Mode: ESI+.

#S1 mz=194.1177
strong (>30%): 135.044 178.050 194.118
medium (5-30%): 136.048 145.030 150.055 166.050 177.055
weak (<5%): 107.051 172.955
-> C11H16NO2+; most likely C11H15NO2 as [M+H]+. No structure assigned. This scan alone may not settle the call. Confidence 0.78. RT 50 s.
Annotated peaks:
- m/z 194.118 C11H16NO2+ precursor
- m/z 150.055 C8H8NO2+
- m/z 135.044 C8H7O2+

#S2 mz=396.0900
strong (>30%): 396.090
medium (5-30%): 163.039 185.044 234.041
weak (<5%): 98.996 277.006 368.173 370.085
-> Composition C15H19NNaO10+; not identified further. This scan alone may not settle the call. RT 72 s.

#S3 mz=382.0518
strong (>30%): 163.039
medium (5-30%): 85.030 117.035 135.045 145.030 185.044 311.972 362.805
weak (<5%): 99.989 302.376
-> Ranked ion formulas (unconfirmed): C15H13FN3O6S+ (score 0.09, explains 73%). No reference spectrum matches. RT 58 s.

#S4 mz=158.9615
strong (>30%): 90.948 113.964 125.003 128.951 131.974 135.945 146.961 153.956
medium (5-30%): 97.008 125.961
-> Reads as inorganic or metal-containing ion. Confidence 0.80. RT 77 s.

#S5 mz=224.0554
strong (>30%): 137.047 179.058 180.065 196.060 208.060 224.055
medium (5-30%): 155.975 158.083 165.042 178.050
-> Tentative composition C10H10NO5+. Confidence 0.85. RT 63 s.
Annotated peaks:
- m/z 224.055 C10H10NO5+ precursor
- m/z 196.060 C9H10NO4+
- m/z 180.065 C9H10NO3+
- m/z 179.058 C9H9NO3+•
- m/z 178.050 C9H8NO3+
- m/z 165.042 C8H7NO3+•
- m/z 137.047 C7H7NO2+•

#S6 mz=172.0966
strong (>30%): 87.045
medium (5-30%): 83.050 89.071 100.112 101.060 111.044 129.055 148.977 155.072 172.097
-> Tentative composition C8H14NO3+. This scan alone may not settle the call. Confidence 0.78. RT 67 s.
Annotated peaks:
- m/z 172.097 C8H14NO3+ precursor
- m/z 129.055 C6H9O3+
- m/z 111.044 C6H7O2+
- m/z 101.060 C5H9O2+
- m/z 100.112 C6H14N+
- m/z 87.045 C4H7O2+
- m/z 83.050 C5H7O+

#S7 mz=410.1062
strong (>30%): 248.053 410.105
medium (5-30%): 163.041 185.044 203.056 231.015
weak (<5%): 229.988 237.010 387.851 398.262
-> Tentative composition C16H21NNaO10+. Confidence 0.66. RT 60 s.
Annotated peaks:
- m/z 410.105 C16H21NNaO10+ precursor
- m/z 248.053 C10H11NNaO5+
- m/z 231.015 C8H7O8+
- m/z 203.056 C8H11O6+
- m/z 185.044 C8H9O5+

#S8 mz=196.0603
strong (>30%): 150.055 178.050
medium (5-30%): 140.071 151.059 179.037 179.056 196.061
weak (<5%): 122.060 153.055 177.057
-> C9H10NO4+; most likely C9H9NO4 as [M+H]+. No structure assigned. This scan alone may not settle the call. Confidence 0.86. RT 71 s.
Annotated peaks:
- m/z 196.061 C9H10NO4+ precursor
- m/z 178.050 C9H8NO3+
- m/z 153.055 C8H9O3+
- m/z 150.055 C8H8NO2+
- m/z 140.071 C7H10NO2+
- m/z 122.060 C7H8NO+

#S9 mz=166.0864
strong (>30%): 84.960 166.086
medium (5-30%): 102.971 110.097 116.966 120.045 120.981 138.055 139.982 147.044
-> Composition C9H12NO2+; not identified further. RT 86 s.

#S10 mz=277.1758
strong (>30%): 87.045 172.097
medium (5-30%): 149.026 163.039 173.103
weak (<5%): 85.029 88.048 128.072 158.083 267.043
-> Tentative composition C12H25N2O5+. Confidence 0.90. RT 65 s.
Annotated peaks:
- m/z 172.097 C8H14NO3+
- m/z 87.045 C4H7O2+

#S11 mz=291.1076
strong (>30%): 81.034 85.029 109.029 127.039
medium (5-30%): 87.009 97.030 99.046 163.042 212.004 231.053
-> Tentative composition C12H19O8+. The call may need more than this one scan. Confidence 0.76. RT 73 s.
Annotated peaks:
- m/z 127.039 C6H7O3+
- m/z 109.029 C6H5O2+
- m/z 85.029 C4H5O2+
- m/z 81.034 C5H5O+
Structure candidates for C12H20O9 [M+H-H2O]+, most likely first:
- CC(C)OC1OC(COC(=O)CC(=O)O)C(O)C(O)C1O (in silico) (0.13)
- something else (0.87)

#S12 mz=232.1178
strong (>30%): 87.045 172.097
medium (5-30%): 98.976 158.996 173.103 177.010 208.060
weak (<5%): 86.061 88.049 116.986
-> Tentative composition C10H18NO5+. Another ion of the same compound would help confirm this. Confidence 0.71. RT 85 s.
Annotated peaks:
- m/z 172.097 C8H14NO3+
- m/z 87.045 C4H7O2+

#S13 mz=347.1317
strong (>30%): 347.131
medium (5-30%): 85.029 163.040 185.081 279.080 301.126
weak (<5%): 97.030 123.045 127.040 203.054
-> C13H24NaO9+; most likely C13H24O9 as [M+Na]+. No structure assigned. This scan alone may not settle the call. Confidence 0.82. RT 63 s.
Annotated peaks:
- m/z 347.131 C13H24NaO9+ precursor
- m/z 301.126 C12H22NaO7+
- m/z 203.054 C6H12NaO6+
- m/z 185.081 C9H13O4+
- m/z 163.040 C9H7O3+
- m/z 127.040 C6H7O3+
- m/z 85.029 C4H5O2+

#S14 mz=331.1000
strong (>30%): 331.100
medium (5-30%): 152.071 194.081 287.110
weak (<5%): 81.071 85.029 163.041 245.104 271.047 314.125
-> Tentative composition C12H20NaO9+. RT 70 s.

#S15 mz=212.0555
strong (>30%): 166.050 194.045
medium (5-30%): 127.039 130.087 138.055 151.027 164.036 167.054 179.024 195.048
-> Likely DIMBOA, COc1ccc2c(c1)OC(O)C(=O)N2O (C9H9NO5, [M+H]+). Class: Benzoxazines. This scan alone may not settle the call. Confidence 0.74. RT 74 s.
Annotated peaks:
- m/z 194.045 C9H8NO4+
- m/z 166.050 C8H8NO3+
- m/z 138.055 C7H8NO2+
- m/z 127.039 C6H7O3+
Structure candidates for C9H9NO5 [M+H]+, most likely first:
- DIMBOA, COc1ccc2c(c1)OC(O)C(=O)N2O (0.74)
- something else (0.26)

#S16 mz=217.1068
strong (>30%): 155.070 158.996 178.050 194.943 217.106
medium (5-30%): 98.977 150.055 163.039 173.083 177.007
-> Tentative composition C10H17O5+. This scan alone may not settle the call. Some main peaks are unassigned, so the spectrum may be mixed. RT 79 s.

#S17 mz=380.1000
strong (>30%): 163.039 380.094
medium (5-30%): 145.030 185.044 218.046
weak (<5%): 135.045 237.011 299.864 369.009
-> Ranked ion formulas (unconfirmed): C17H19ClN3O5+ (score 0.14, explains 86%). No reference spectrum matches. RT 61 s.

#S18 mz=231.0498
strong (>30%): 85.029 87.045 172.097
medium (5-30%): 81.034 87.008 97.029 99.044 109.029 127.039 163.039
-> Tentative composition C9H11O7+. Confidence 0.66. RT 70 s.
Annotated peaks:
- m/z 127.039 C6H7O3+
- m/z 109.029 C6H5O2+
- m/z 99.044 C5H7O2+
- m/z 97.029 C5H5O2+
- m/z 87.045 C4H7O2+
- m/z 87.008 C3H3O3+
- m/z 85.029 C4H5O2+
- m/z 81.034 C5H5O+
Structure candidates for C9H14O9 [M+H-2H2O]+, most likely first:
- O=C(O)CC(=O)OCC1OC(O)C(O)C(O)C1O (0.43)
- something else (0.57)

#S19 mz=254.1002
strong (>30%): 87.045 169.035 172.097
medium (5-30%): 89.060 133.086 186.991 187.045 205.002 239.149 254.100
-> C10H17NNaO5+; most likely C10H17NO5 as [M+Na]+. No structure assigned. Confidence 0.74. RT 60 s.
Annotated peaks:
- m/z 254.100 C10H17NNaO5+ precursor
- m/z 172.097 C8H14NO3+
- m/z 133.086 C6H13O3+
- m/z 89.060 C4H9O2+
- m/z 87.045 C4H7O2+
Structure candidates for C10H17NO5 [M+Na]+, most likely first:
- 2-[acetyl(2-acetyloxyethyl)amino]ethyl acetate, CC(=O)OCCN(CCOC(C)=O)C(C)=O (0.45)
- something else (0.55)

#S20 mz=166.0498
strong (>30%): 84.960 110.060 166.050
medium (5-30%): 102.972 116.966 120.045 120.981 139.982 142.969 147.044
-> Reads as metal adduct ion. Confidence 0.65. RT 75 s.

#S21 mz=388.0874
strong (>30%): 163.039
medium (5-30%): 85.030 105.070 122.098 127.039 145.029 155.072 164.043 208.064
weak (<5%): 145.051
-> C15H18NO11+; most likely C15H14O11 as [M+NH4]+. No structure assigned. Confidence 0.88. RT 46 s.
Annotated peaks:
- m/z 163.039 C9H7O3+
- m/z 155.072 C11H9N+•
- m/z 145.029 C9H5O2+
- m/z 127.039 C6H7O3+
- m/z 105.070 C8H9+
Structure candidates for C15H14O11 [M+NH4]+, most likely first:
- 2-O-Caffeoylhydroxycitric acid, O=C(O)CC(O)(C(=O)O)C(OC(=O)C=Cc1ccc(O)c(O)c1)C(=O)O (0.23)
- something else (0.77)

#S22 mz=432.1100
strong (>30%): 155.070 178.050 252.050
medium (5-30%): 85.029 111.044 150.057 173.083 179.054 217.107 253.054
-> By mass alone: 111.044 C6H7O2+, 85.029 C4H5O2+. No confident formula. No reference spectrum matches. RT 57 s.

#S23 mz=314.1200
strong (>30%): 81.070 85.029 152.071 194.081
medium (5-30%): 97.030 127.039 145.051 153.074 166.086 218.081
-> By mass alone: 127.039 C6H7O3+, 85.029 C4H5O2+, 81.070 C6H9+. Ranked ion formulas (unconfirmed): C18H17FNO3+ (score 0.13, explains 71%). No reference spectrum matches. RT 65 s.

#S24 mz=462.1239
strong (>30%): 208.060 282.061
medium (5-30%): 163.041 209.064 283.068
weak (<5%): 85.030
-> Tentative composition C18H24NO13+. Confidence 0.57. RT 51 s.
Annotated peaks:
- m/z 282.061 C12H12NO7+
- m/z 208.060 C10H10NO4+

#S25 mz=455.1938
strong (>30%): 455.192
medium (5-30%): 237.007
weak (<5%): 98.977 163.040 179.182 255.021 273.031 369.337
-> Tentative composition C22H31O10+. This scan alone may not settle the call. RT 81 s.

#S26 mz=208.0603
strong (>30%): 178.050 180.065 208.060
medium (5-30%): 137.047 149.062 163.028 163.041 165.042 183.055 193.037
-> Tentative composition C10H10NO4+. Confidence 0.64. RT 70 s.
Annotated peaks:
- m/z 208.060 C10H10NO4+ precursor
- m/z 193.037 C9H7NO4+•
- m/z 180.065 C9H10NO3+
- m/z 178.050 C9H8NO3+
- m/z 165.042 C8H7NO3+•
- m/z 137.047 C7H7NO2+•

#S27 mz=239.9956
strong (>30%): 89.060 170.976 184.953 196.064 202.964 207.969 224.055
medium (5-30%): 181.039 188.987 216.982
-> Reads as inorganic or metal-containing ion. This scan alone may not settle the call. Confidence 0.78. RT 48 s.

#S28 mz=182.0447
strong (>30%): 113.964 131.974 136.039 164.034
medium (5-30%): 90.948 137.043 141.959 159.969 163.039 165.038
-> Likely DIBOA, O=C1C(O)Oc2ccccc2N1O (C8H7NO4, [M+H]+). Some main peaks are unassigned, so the spectrum may be mixed. RT 49 s.

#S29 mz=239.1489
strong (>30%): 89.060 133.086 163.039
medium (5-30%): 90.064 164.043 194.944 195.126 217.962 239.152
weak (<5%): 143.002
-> [M+H]+ of C10H22O6; best candidate, uncertain: pentaethylene glycol, OCCOCCOCCOCCOCCO. Confidence 0.68. RT 61 s.
Annotated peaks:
- m/z 239.152 C10H23O6+ precursor
- m/z 133.086 C6H13O3+
- m/z 89.060 C4H9O2+
Structure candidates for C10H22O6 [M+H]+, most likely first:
- pentaethylene glycol, OCCOCCOCCOCCOCCO (0.68)
- something else (0.32)

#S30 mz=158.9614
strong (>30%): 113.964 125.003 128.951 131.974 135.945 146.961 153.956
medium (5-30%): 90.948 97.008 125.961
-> Reads as inorganic or metal-containing ion. Confidence 0.80. RT 56 s.

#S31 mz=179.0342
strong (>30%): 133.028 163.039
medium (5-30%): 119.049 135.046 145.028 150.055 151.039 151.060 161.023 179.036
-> C9H7O4+; most likely C9H6O4 as [M+H]+. No structure assigned. RT 59 s.

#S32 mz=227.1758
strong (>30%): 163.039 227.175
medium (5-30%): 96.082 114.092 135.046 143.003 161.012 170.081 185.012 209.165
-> Tentative composition C12H23N2O2+. RT 52 s.

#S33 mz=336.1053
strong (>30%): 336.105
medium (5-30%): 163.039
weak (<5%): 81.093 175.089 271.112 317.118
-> C14H19NNaO7+; most likely C14H19NO7 as [M+Na]+. No structure assigned. Another ion of the same compound would help confirm this. Confidence 0.89. RT 66 s.
Annotated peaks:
- m/z 336.105 C14H19NNaO7+ precursor
- m/z 163.039 C9H7O3+

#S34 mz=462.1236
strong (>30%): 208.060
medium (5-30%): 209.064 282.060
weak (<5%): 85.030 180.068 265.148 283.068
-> Tentative composition C18H24NO13+. Confidence 0.57. RT 87 s.
Annotated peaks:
- m/z 282.060 C12H12NO7+
- m/z 208.060 C10H10NO4+

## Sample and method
Species: Zea mays
Acquired on: Q-Exactive
Run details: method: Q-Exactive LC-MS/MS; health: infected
Project: 3D-Maize I
Tags: Maize, Metabolomics, LC-MS/MS
